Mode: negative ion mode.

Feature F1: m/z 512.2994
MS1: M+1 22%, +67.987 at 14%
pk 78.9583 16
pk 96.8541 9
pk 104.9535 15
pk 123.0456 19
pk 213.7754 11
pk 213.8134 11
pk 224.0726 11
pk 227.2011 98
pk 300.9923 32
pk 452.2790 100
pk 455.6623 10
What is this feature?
C23H47NO9P-; most likely C22H46NO7P as [M+HCOO]-. No structure assigned. It comes off at 8.8 min. Collision energy 40.

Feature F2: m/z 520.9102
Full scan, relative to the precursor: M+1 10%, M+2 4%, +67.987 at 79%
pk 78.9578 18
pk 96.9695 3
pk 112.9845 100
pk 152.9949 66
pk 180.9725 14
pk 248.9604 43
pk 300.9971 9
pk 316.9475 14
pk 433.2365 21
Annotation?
Likely inorganic or metal-containing ion. Confidence 0.80. It comes off at 8.8 min. Collision energy 40.

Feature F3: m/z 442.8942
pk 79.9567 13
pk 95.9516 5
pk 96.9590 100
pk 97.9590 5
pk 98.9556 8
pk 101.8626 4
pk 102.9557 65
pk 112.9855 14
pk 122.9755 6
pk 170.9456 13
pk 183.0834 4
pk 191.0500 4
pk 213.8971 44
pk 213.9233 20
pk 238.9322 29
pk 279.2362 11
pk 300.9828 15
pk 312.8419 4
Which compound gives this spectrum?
Likely inorganic or metal-containing ion. Confidence 0.65. The spectrum may be mixed. It comes off at 8.8 min. Collision energy 40.

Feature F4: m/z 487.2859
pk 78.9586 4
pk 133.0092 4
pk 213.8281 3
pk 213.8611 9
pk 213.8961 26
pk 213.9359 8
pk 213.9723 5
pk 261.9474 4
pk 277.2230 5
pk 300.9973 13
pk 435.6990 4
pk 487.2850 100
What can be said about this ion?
Tentative composition C22H45O9S-. What was isolated is the M+2 isotope of that ion. The spectrum may be mixed. It comes off at 8.8 min. Collision energy 40.

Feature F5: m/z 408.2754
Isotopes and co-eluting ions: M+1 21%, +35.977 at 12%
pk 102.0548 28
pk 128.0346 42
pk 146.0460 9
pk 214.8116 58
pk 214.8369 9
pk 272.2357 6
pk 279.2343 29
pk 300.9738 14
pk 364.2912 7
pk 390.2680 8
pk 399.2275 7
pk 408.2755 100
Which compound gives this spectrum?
Unknown. It comes off at 8.8 min. Collision energy 40.

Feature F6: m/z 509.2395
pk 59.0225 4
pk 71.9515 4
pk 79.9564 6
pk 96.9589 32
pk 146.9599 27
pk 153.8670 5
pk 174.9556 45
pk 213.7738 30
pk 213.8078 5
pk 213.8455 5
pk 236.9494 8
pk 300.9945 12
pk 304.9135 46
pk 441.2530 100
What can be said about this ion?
Tentative composition C21H42NaO10S-. Another ion of the same compound would help confirm this. The spectrum may be mixed. It comes off at 8.8 min. Collision energy 40.

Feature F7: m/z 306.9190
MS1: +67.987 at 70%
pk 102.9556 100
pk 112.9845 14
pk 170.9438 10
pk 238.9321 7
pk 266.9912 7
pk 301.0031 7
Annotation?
Likely inorganic or metal-containing ion. Confidence 0.80. It comes off at 8.8 min. Collision energy 40.

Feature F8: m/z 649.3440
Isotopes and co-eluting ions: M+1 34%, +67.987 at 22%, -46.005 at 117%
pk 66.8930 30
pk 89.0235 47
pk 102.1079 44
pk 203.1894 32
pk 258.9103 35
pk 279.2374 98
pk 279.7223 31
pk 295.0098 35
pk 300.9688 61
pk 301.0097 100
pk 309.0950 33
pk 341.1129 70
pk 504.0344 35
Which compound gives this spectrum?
Tentative composition C31H53O14-. A better scan would help confirm this. Much of the strong signal is not assigned to this ion. It comes off at 8.8 min. Collision energy 40.

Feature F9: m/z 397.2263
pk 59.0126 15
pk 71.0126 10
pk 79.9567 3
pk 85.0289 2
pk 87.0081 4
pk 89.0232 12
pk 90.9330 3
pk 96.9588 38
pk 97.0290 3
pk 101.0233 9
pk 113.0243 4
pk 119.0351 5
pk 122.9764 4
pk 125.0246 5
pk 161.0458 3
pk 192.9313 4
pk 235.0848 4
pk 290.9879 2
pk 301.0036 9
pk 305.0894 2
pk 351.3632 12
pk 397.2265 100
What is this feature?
No confident match or formula. The spectrum may be mixed. It comes off at 8.8 min. Collision energy 40.

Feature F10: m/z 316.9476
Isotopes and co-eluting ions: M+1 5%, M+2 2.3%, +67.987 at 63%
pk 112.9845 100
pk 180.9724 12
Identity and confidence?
Likely salt cluster ion: C5HO6F6Na2-. Confidence 0.95. It comes off at 8.8 min. Collision energy 40.

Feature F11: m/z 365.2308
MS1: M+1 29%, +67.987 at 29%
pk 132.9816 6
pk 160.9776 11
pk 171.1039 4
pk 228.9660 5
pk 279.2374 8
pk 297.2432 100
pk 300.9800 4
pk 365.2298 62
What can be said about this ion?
The ion is C19H34NaO5-. Another ion of the same compound would help confirm this. It comes off at 8.8 min. Collision energy 40.

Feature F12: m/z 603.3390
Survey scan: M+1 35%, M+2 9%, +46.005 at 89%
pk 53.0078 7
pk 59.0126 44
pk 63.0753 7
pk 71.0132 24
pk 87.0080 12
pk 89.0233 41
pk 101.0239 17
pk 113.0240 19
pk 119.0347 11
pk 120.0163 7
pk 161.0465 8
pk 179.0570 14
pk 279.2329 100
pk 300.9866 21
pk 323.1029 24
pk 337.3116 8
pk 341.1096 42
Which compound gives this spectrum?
Tentative composition C30H51O12-. Another ion of the same compound would help confirm this. It comes off at 8.8 min. Collision energy 40.

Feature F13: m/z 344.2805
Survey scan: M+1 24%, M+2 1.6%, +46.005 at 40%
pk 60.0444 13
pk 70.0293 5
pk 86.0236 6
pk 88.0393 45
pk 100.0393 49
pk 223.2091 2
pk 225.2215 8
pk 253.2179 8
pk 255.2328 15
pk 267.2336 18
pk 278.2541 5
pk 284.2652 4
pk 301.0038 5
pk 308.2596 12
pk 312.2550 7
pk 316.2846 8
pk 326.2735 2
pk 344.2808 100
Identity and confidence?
Unassigned. It comes off at 8.8 min. Collision energy 40.

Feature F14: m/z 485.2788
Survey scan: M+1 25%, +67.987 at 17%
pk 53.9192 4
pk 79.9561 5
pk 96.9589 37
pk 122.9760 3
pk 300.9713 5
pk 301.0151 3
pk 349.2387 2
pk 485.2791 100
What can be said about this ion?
Formula candidates: C22H45O9S- 0.38. It comes off at 8.8 min. Collision energy 40.

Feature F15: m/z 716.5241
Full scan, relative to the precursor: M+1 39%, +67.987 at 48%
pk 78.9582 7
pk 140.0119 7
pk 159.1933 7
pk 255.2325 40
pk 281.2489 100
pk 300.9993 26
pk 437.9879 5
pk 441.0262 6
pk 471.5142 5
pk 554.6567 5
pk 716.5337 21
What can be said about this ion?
The ion is C39H75NO8P-. A better scan would help confirm this. It comes off at 8.8 min. Collision energy 40.

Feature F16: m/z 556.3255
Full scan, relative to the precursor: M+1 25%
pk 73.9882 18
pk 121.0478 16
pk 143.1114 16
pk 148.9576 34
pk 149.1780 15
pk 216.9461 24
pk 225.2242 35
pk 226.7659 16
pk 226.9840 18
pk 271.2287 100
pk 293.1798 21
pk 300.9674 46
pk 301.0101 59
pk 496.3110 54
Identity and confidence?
The ion is C25H51NO10P-. A better scan would help confirm this. It comes off at 8.8 min. Collision energy 40.

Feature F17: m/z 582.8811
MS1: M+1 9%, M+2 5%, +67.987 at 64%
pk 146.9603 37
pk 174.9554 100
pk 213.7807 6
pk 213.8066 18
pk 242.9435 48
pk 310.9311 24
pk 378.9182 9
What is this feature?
Likely inorganic or metal-containing ion. Confidence 0.80. It comes off at 8.8 min. Collision energy 40.

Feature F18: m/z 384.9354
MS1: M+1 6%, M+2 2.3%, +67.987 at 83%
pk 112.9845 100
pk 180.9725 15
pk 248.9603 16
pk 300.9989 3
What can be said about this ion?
Likely salt cluster ion: C6O6F9Na2-. Confidence 0.96. It comes off at 8.8 min. Collision energy 40.

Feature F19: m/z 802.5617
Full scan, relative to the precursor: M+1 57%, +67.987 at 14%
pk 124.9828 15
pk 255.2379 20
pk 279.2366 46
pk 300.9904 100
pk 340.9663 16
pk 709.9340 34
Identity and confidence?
Tentative composition C43H81NO10P-. A better scan would help confirm this. Much of the strong signal is not assigned to this ion. It comes off at 8.9 min. Collision energy 40.

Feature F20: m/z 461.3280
pk 57.0336 9 C3H5O-
pk 78.9587 7
pk 125.0233 100 C6H5O3-
pk 152.9961 12
pk 239.2478 6
pk 279.2348 17
pk 300.9679 19
pk 301.0106 34
pk 393.2801 10
pk 461.3321 18
What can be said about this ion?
Tentative composition C28H45O5-. Confidence 0.73. The spectrum may be mixed. It comes off at 8.9 min. Collision energy 40.
Possible structures (probability): 2,5,7-trihydroxy-2-nonadecyl-3H-chromen-4-one, CCCCCCCCCCCCCCCCCCCC1(O)CC(=O)c2c(O)cc(O)cc2O1 as [M-H]-: 20%; Paricalcitol, CC(C=CC(C)C(C)(C)O)C1CCC2C(=CC=C3CC(O)CC(O)C3)CCCC21C as [M+HCOO]-: 10%; 1-(2,4,6-trihydroxy-3-undecanoylphenyl)undecan-1-one, CCCCCCCCCCC(=O)c1c(O)cc(O)c(C(=O)CCCCCCCCCC)c1O as [M-H]-: 4%; not listed: 66%

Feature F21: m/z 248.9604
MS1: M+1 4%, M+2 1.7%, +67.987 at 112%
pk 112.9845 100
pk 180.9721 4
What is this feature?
Likely salt cluster ion: C4O4F6Na-. Confidence 0.97. It comes off at 8.9 min. Collision energy 40.

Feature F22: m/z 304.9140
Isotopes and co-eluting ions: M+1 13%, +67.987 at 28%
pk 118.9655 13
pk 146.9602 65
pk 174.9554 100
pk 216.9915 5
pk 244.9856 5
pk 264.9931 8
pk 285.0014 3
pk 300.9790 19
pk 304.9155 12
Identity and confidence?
Likely inorganic or metal-containing ion. Confidence 0.80. It comes off at 8.9 min. Collision energy 40.

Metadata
Species: Triticum aestivum
Instrument: Thermo Q Exactive HF-X Orbitrap
Run details: extract: 80% methanol; method: negative polarity, C18; material: grain; strain: Zhengmai 7698; cultivar: ZM7698; sample source: wheat grains
Study: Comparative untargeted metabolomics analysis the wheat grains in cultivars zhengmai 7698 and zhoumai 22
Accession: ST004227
